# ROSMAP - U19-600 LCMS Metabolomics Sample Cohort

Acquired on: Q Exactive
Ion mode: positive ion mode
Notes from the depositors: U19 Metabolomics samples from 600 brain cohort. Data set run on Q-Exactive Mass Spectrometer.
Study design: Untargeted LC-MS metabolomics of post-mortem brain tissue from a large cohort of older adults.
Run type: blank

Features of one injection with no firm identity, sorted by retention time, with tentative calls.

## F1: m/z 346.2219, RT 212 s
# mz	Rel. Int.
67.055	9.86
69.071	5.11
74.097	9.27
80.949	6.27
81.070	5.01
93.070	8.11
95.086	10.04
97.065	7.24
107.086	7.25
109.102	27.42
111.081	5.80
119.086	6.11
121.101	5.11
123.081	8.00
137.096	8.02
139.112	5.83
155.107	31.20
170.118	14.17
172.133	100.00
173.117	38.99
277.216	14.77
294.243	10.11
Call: Tentative composition C17H32NO6+. A better scan would help confirm this.
Possible structures for C17H31NO6 [M+H]+ (probability): O=C(O)CCCCCCCCCCCCC(=O)NC(CO)C(=O)O (0.21); other (0.79)

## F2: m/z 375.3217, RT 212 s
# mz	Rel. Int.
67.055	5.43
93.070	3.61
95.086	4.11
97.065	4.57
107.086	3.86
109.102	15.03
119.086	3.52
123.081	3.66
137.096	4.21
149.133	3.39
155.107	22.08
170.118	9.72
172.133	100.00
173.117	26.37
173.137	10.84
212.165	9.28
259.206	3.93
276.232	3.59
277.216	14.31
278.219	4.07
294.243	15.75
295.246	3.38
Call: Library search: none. Candidate ion formulas, none certain: C20H43N2O4+, score 0.51. Fragments with one fitting formula: 173.117 C9H17O3+, 172.133 C9H18NO2+, 170.118 C9H16NO2+, 155.107 C9H15O2+, 109.102 C8H13+.

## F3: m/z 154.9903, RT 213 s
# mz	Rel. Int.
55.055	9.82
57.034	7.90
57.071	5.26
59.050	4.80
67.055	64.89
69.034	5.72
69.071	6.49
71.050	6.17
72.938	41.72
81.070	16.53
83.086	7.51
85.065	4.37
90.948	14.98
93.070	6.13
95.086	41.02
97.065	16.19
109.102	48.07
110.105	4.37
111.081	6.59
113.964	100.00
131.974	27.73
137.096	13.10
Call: Reads as iron adduct ion (FeC4H7N2O+).

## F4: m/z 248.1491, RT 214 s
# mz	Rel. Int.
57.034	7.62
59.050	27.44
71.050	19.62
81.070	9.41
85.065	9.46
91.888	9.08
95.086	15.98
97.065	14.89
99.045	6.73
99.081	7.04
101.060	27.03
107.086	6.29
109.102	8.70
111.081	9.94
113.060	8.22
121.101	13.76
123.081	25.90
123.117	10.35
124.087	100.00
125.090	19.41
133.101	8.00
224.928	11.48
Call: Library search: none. Formula: undetermined. Fragments with one fitting formula: 124.087 C6H10N3+, 111.081 C7H11O+, 101.060 C5H9O2+, 97.065 C6H9O+, 95.086 C7H11+, 85.065 C5H9O+, 81.070 C6H9+, 71.050 C4H7O+.

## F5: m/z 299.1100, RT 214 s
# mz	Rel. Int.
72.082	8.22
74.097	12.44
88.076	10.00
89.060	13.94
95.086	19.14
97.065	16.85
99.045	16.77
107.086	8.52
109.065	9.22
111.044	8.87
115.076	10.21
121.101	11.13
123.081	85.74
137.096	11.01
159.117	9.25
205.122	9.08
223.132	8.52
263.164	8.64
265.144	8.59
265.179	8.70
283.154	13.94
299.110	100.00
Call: Tentatively Triethyl citrate, CCOC(=O)CC(O)(CC(=O)OCC)C(=O)OCC (C12H20O7, [M+Na]+). A better scan would help confirm this.
Possible structures for C12H20O7 [M+Na]+ (probability): Triethyl citrate, CCOC(=O)CC(O)(CC(=O)OCC)C(=O)OCC (0.59); other (0.41)

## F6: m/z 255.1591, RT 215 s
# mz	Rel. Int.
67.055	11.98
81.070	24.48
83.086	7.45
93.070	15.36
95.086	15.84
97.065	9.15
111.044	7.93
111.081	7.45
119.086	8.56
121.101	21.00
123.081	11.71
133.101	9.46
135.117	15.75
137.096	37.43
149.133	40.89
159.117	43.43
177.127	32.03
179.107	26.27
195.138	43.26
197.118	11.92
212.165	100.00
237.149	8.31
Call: Composition C14H23O4+; not identified further.

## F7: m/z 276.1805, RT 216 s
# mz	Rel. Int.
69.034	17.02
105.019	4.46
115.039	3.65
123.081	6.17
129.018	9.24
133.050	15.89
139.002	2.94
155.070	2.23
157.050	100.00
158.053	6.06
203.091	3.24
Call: Tentative composition C13H26NO5+. A better scan would help confirm this. Some main peaks are unassigned, so the spectrum may be mixed.

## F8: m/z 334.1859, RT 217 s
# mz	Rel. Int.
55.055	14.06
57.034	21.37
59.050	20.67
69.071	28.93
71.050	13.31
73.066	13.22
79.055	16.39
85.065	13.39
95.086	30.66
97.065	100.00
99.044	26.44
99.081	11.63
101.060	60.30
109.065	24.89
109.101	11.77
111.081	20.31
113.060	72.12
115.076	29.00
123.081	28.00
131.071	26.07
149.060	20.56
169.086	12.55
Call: C15H28NO7+; most likely C15H24O7 as [M+NH4]+. No structure assigned.
Possible structures for C15H24O7 [M+NH4]+ (probability): CC1(C)OCC(C2OC(C)(C)OC2C2OC(C)(C)OC2=O)O1 (0.11); other (0.89)
